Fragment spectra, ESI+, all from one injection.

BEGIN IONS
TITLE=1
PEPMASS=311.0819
108.0444 215 C6H6NO+
141.0523 64 C5H7N3O2+•
154.0610 71 C6H8N3O2+ (piece *Nc1cc(OC)nc(OC)n1)
156.0112 169 C6H6NO2S+ (piece *S(=O)(=O)c1ccc(N)cc1)
156.0766 623 C6H10N3O2+ (piece *Nc1cc(OC)nc(OC)n1)
157.0798 38
173.0583 93 C9H7N3O+•
218.0220 60 C6H8N3O4S+ (piece *S(=O)(=O)Nc1cc(OC)nc(OC)n1)
245.1030 55 C12H13N4O2+ loss of H2O2S
311.0817 999 C12H15N4O4S+ precursor
END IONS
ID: Likely Sulfadimethoxine, COc1cc(NS(=O)(=O)c2ccc(N)cc2)nc(OC)n1 (C12H14N4O4S, [M+H]+). Likely class: Benzene and substituted derivatives. Estimated probability 0.78. Retention time: 4.3 min.
Ranked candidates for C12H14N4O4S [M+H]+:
  Sulfadimethoxine, COc1cc(NS(=O)(=O)c2ccc(N)cc2)nc(OC)n1: 78%
  sulphamoprine, COc1cc(OC)nc(NS(=O)(=O)c2ccc(N)cc2)n1: 9%
  Sulfadoxine, COc1ncnc(NS(=O)(=O)c2ccc(N)cc2)c1OC: 5%
  none of these: 8%

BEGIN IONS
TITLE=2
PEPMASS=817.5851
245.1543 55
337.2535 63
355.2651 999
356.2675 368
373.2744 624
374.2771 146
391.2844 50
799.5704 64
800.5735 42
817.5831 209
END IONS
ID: The ion is C48H81O10+. Retention time: 5.2 min.

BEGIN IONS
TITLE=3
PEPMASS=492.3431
110.0715 146 C5H8N3+
112.0855 32
156.0760 141 C6H10N3O2+
243.2158 26
386.3157 73 C24H40N3O+
440.3083 27
446.3373 57 C26H44N3O3+ loss of CH2O2
474.3330 27 C27H44N3O4+ loss of H2O
490.3307 28
492.3438 999 C27H46N3O5+ precursor
END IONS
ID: Tentative composition C27H46N3O5+. Estimated probability 0.88. Retention time: 5.0 min.

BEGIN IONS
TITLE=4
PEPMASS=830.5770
353.2466 467 C24H33O2+
369.2429 160 C24H33O3+
371.2546 187
389.2681 359 C24H37O4+
407.2795 521 C24H39O5+
422.2888 359 C24H40NO5+
424.3069 302 C24H42NO5+
427.2457 800 C26H35O5+
428.2473 277
429.2614 999 C26H37O5+
END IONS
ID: Tentative composition C48H80NO10+. Another ion of the same compound would help confirm this. Estimated probability 0.88. Retention time: 5.0 min.

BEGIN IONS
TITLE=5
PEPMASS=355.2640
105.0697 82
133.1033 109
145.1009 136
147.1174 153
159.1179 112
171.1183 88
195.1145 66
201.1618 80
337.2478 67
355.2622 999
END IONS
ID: The ion is C24H35O2+. Possibly formed in the source. Retention time: 4.9 min.

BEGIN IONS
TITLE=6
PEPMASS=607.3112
148.0751 517 C9H10NO+
166.0863 999 C9H12NO2+
167.0907 155
180.1019 139 C10H14NO2+
273.1583 133 C16H21N2O2+
291.1698 611 C16H23N2O3+
292.1722 162
305.1479 87 C16H21N2O4+
357.1435 113 C19H21N2O5+
607.3099 660 C33H43N4O7+ precursor
END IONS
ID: C33H43N4O7+; most likely C33H42N4O7 as [M+H]+. No structure assigned. Likely class: Tetrapyrroles and derivatives. Estimated probability 0.71. Retention time: 4.8 min.

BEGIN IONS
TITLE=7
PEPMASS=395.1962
130.0655 82 C9H8N+
157.1022 71
182.0716 72
212.1073 263 C14H14NO+
213.1075 118
226.1236 292 C15H16NO+
271.1192 999 C16H17NO3+•
272.1267 331 C16H18NO3+
273.1282 104
395.1960 692 C23H27N2O4+ precursor
END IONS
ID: C23H27N2O4+; most likely C23H26N2O4 as [M+H]+. No structure assigned. A better scan would help confirm this. Estimated probability 0.70. Retention time: 3.8 min.

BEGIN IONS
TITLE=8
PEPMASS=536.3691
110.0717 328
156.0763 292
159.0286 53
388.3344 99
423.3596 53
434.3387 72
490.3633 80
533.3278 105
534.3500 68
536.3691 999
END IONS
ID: Precursor loses CH2O2 to 490.3633. Low-mass fragments fit 156.0763 C6H10N3O2+. No formula scored well. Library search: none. Retention time: 5.4 min.

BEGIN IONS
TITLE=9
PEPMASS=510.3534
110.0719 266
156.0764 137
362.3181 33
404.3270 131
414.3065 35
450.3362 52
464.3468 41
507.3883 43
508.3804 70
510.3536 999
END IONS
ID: Precursor loses CH2O2 to 464.3468. Low-mass fragments fit 156.0764 C6H10N3O2+. Ranked ion formulas (unconfirmed): C27H48N3O6+ (score 0.42, explains 68%). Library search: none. Retention time: 5.2 min.

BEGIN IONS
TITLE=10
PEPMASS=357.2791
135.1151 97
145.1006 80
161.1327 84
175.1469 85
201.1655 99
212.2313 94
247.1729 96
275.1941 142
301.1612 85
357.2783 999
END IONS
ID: The ion is C24H37O2+. Retention time: 5.1 min.

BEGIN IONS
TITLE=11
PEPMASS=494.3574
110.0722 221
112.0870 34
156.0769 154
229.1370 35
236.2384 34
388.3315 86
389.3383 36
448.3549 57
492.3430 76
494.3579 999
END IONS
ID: Ranked ion formulas (unconfirmed): C27H48N3O5+ (score 0.14, explains 75%). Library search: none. Retention time: 5.3 min.

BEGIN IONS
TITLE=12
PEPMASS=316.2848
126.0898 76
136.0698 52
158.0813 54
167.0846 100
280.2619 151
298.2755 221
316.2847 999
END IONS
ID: The ion is C18H38NO3+. Retention time: 5.5 min.

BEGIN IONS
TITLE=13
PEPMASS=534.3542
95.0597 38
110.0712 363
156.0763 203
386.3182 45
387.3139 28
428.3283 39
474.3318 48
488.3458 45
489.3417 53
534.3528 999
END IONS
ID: Precursor loses C2H4O2 to 474.3318. Low-mass fragments fit 156.0763 C6H10N3O2+, 110.0712 C5H8N3+, 95.0597 C5H7N2+. Possible markers: 110.0712 (histidine immonium). No formula scored well. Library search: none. Retention time: 5.2 min.

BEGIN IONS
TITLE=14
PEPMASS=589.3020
333.1824 143 C21H23N3O+•
346.1905 284 C22H24N3O+
348.2072 299 C22H26N3O+
392.1975 136 C23H26N3O3+
405.2028 117 C21H29N2O6+
406.2124 207 C24H28N3O3+
421.2335 133 C22H33N2O6+
464.2179 446 C26H30N3O5+
465.2234 229 C26H31N3O5+•
589.3018 999 C33H41N4O6+ precursor
END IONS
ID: C33H41N4O6+; most likely C33H40N4O6 as [M+H]+. No structure assigned. Likely class: Tetrapyrroles and derivatives. Estimated probability 0.82. Retention time: 4.7 min.
Ranked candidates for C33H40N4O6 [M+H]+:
  CC=C1C(=CC2=NC(=Cc3[nH]c(CC4NC(=O)C(CC)=C4C)c(C)c3CCC(=O)O)C(CCC(=O)O)=C2C)NC(=O)C1C (in silico): 10%
  none of these: 90%

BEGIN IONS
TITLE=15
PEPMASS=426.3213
211.1447 80
213.1621 139
245.1527 88
337.2542 96
355.2622 999 C24H35O2+ loss of H9NO3
356.2663 247
373.2733 645 C24H37O3+ loss of 2 H2O + NH3
374.2774 133
391.2830 79 C24H39O4+ loss of H2O + NH3
426.3215 101 C24H44NO5+ precursor
END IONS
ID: [M+NH4]+ of C24H40O5; probably cholic acid, CC(CCC(=O)O)C1CCC2C3C(O)CC4CC(O)CCC4(C)C3CC(O)C12C or a near isomer. Likely class: Steroids and steroid derivatives. A better scan would help confirm this. Estimated probability 0.87. Retention time: 5.2 min.
Ranked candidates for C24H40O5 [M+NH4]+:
  cholic acid, CC(CCC(=O)O)C1CCC2C3C(O)CC4CC(O)CCC4(C)C3CC(O)C12C: 33%
  Muricholic acid, CC(CCC(=O)O)C1CCC2C3C(O)C(O)C4CC(O)CCC4(C)C3CCC12C: 14%
  1,3,12-Trihydroxycholan-24-oic acid, CC(CCC(=O)O)C1CCC2C3CCC4CC(O)CC(O)C4(C)C3CC(O)C12C: 4%
  avicholic acid, CC(CCC(=O)O)C1C(O)CC2C3C(O)CC4CC(O)CCC4(C)C3CCC21C: 4%
  6a,12a-Dihydroxylithocholic acid, CC(CCC(=O)O)C1CCC2C3CC(O)C4CC(O)CCC4(C)C3CC(O)C12C: 3%
  none of these: 42%

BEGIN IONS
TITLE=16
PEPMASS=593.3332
124.0749 152 C7H10NO+
180.1020 999 C10H14NO2+
181.1054 140
303.1703 804 C17H23N2O3+
304.1743 235
343.1630 225
344.1736 93
468.2461 132
469.2510 72
593.3330 242 C33H45N4O6+ precursor
END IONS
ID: Tentatively Urobilinogen, CCC1=C(C)C(Cc2[nH]c(Cc3[nH]c(CC4NC(=O)C(C)=C4CC)c(C)c3CCC(=O)O)c(CCC(=O)O)c2C)NC1=O (C33H44N4O6, [M+H]+). Likely class: Tetrapyrroles and derivatives. Estimated probability 0.68. Retention time: 5.4 min.
Ranked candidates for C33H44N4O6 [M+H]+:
  Urobilinogen, CCC1=C(C)C(Cc2[nH]c(Cc3[nH]c(CC4NC(=O)C(C)=C4CC)c(C)c3CCC(=O)O)c(CCC(=O)O)c2C)NC1=O: 68%
  CCC1=C(C)C(Cc2[nH]c(Cc3[nH]c(CC4NC(=O)C(CC)=C4C)c(C)c3CCC(=O)O)c(CCC(=O)O)c2C)NC1=O: 6%
  none of these: 26%

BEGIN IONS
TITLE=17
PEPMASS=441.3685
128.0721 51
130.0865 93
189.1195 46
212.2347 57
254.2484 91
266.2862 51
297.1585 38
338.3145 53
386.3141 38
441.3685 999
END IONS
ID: Tentative composition C25H49N2O4+. Retention time: 5.1 min.

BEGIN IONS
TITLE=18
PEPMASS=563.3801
159.0910 41 C10H11N2+
175.1196 59 C6H15N4O2+
199.1134 43
243.1419 43
263.1383 65 C14H19N2O3+
307.2414 55 C23H31+
335.2320 88 C19H31N2O3+
353.2512 62
561.3324 97
563.3797 999 C30H51N4O6+ precursor
END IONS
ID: The ion is C30H51N4O6+. Likely class: Steroids and steroid derivatives. A better scan would help confirm this. Estimated probability 0.96. Retention time: 4.3 min.

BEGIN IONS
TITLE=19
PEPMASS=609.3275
124.0766 120
180.1020 999 C10H14NO2+
181.1043 84
182.0801 81
303.1705 885 C17H23N2O3+
304.1743 90
484.2437 287 C26H34N3O6+
513.3785 79
607.3192 89
609.3248 280
END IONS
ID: C33H45N4O7+; most likely C33H44N4O7 as [M+H]+. No structure assigned. Likely class: Tetrapyrroles and derivatives. Estimated probability 0.84. Retention time: 4.6 min.
Ranked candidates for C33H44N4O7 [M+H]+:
  CCC1=C(C)C(Cc2[nH]c(Cc3[nH]c(CC4NC(=O)C(C)=C4CCO)c(C)c3CCC(=O)O)c(CCC(=O)O)c2C)NC1=O: 30%
  CC=C1C(=O)NC(Cc2[nH]c(Cc3[nH]c(=CC4NC(=O)C(C)C4CC)c(=CO)c3CCC(=O)O)c(CCC(=O)O)c2C)C1C: 4%
  CCC1C(=O)NC(Cc2[nH]c(Cc3[nH]c(C=C4NC(=O)C(C)C4CC)c(C)c3CCC(=O)O)c(CCC(=O)O)c2C)C1=CO: 4%
  none of these: 62%

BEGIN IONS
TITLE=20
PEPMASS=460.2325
137.0600 277 C8H9O2+
145.0296 84
177.0563 172 C13H7N+•
187.1481 100 C14H19+
221.0807 999 C12H13O4+
222.0844 122
245.1779 102 C16H23NO+•
401.1631 250
402.1676 229 C22H26O7+•
460.2304 351 C25H34NO7+ precursor
END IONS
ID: Tentative composition C25H34NO7+. Estimated probability 0.66. Retention time: 3.9 min.
Ranked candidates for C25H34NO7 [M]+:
  COc1cc(CC(CO)Oc2ccc(C=CC(=O)OCC[N+](C)(C)C)cc2OC)ccc1O (in silico): 11%
  none of these: 89%

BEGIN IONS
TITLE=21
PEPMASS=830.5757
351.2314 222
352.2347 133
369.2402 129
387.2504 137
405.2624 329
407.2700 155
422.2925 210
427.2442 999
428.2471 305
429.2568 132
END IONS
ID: Tentative composition C48H80NO10+. Another ion of the same compound would help confirm this. Retention time: 4.8 min.

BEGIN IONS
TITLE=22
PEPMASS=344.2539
183.1476 53
185.1651 751 C10H21N2O+
186.1669 82
213.1592 999 C11H21N2O2+
214.1642 131
227.1745 49 C12H23N2O2+
231.1732 225
245.1841 150
342.2415 60
344.2540 80 C17H34N3O4+ precursor
END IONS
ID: [M+H]+ of C17H33N3O4; a weak lead is Ile-Val-Leu, CCC(C)C(N)C(=O)NC(C(=O)NC(CC(C)C)C(=O)O)C(C)C or something close to it. Likely class: Polypeptides. Estimated probability 0.51. Retention time: 3.6 min.

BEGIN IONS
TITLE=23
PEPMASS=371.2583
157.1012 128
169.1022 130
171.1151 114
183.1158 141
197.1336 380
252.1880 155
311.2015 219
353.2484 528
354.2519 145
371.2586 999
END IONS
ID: The ion is C24H35O3+. Retention time: 4.6 min.

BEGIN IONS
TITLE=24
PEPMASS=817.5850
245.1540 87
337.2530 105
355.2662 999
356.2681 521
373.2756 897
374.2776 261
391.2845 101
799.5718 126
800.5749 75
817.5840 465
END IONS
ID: The ion is C48H81O10+. A better scan would help confirm this. Retention time: 5.2 min.

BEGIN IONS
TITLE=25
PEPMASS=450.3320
110.0716 223 C5H8N3+
156.0770 87 C6H10N3O2+
173.1095 37
381.3167 48
399.3224 35
404.3273 43 C24H42N3O2+ loss of CH2O2
413.3027 47 C25H39N3O2+•
417.3346 40
431.3138 32 C25H41N3O3+•
450.3320 999 C25H44N3O4+ precursor
END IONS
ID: [M+H]+ of C25H43N3O4; probably CCCCCCCCCCCCCCCC(=O)CCC(=O)NC(Cc1cnc[nH]1)C(=O)O or a near isomer. Estimated probability 0.70. Retention time: 5.2 min.
Ranked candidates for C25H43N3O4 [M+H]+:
  CCCCCCCCCCCCCCCC(=O)CCC(=O)NC(Cc1cnc[nH]1)C(=O)O: 70%
  none of these: 30%

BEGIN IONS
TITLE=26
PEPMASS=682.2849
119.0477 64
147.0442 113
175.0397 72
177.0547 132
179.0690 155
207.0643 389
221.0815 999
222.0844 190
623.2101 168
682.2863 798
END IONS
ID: Precursor loses C3H9N to 623.2101. No formula scored well. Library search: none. Retention time: 4.3 min.

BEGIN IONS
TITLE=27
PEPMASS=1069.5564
141.0162 205
145.0485 414 C6H9O4+
201.1622 210
217.1941 194 C16H25+
405.3505 390 C30H45+
423.3608 999 C30H47O+
424.3665 429
567.4014 286
743.4417 281 C35H67O16+
1069.5580 198 C54H85O21+ precursor
END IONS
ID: [M+H]+ of C54H84O21; a weak lead is Soyasaponin bg, CC1=C(O)C(=O)CC(OC2CC(C)(C)CC3C4=CCC5C6(C)CCC(OC7OC(C(=O)O)C(O)C(O)C7OC7OC(CO)C(O)C(O)C7OC7OC(C)C(O)C(O)C7O)C(C)(CO)C6CCC5(C)C4(C)CCC23C)O1 or something close to it. A better scan would help confirm this. Estimated probability 0.56. Retention time: 5.4 min.
Ranked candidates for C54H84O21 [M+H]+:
  Soyasaponin bg, CC1=C(O)C(=O)CC(OC2CC(C)(C)CC3C4=CCC5C6(C)CCC(OC7OC(C(=O)O)C(O)C(O)C7OC7OC(CO)C(O)C(O)C7OC7OC(C)C(O)C(O)C7O)C(C)(CO)C6CCC5(C)C4(C)CCC23C)O1: 56%
  none of these: 44%

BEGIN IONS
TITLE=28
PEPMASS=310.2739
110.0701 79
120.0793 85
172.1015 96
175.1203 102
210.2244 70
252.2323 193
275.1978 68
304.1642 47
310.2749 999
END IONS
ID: The ion is C19H36NO2+. Retention time: 5.4 min.

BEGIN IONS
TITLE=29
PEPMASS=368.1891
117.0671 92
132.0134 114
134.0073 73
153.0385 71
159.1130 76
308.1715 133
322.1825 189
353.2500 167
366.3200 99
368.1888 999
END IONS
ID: Tentative composition C19H30NO4S+. A better scan would help confirm this. Retention time: 5.0 min.

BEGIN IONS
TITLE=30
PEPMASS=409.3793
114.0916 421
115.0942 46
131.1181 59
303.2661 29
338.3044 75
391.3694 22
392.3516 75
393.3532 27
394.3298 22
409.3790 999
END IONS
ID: Precursor loses NH3 to 392.3516. Ranked ion formulas (unconfirmed): C25H49N2O2+ (score 0.96, explains 48%). If right, neutral C25H48N2O2, [M+H]+. Assuming C25H49N2O2+: assigned ions: 392.3516 C25H46NO2+, 391.3694 C25H47N2O+, 338.3044 C21H40NO2+, 131.1181 C6H15N2O+, 114.0916 C6H12NO+. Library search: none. Retention time: 5.4 min.

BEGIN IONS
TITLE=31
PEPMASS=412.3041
118.0504 156 C4H8NO3+
130.0884 49
154.0772 46
294.2363 72
357.2718 62
394.2948 999 C23H40NO4+ loss of H2O
395.2966 162
410.2438 48
410.2902 81
412.3076 106 C23H42NO5+ precursor
END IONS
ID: C23H42NO5+; most likely C23H41NO5 as [M+H]+. No structure assigned. Estimated probability 0.82. Retention time: 5.3 min.

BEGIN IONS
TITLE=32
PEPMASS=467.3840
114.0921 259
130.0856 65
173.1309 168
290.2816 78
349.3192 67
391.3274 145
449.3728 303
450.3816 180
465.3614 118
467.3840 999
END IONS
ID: Tentative composition C27H51N2O4+. Retention time: 5.3 min.

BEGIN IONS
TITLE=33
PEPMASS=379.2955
147.0796 82 C10H11O+
163.0751 65 C10H11O2+
175.0754 66 C11H11O2+
273.1877 68
290.2108 88 C18H28NO2+ loss of C4H11NO
341.2445 57
344.2589 100 C22H34NO2+ loss of H2O + NH3
361.2845 999 C22H37N2O2+ loss of H2O
362.2875 212
379.2955 620 C22H39N2O3+ precursor
END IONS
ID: C22H39N2O3+; most likely C22H38N2O3 as [M+H]+. No structure assigned. Estimated probability 0.77. Retention time: 4.9 min.

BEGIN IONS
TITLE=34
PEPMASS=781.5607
161.1305 79
207.1382 75 C13H19O2+
241.1964 79
247.1723 76
254.2006 93
337.2507 130 C24H33O+
355.2639 385 C24H35O2+
356.2648 80
391.2842 999 C24H39O4+
392.2867 335
END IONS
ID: The ion is C48H77O8+. A better scan would help confirm this. Estimated probability 0.98. Retention time: 5.5 min.

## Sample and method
Source: Homo sapiens
Acquired on: maXis
Study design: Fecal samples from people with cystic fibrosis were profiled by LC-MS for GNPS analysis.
Clinical group: cystic fibrosis
Material: feces
Project: CF Fecal study
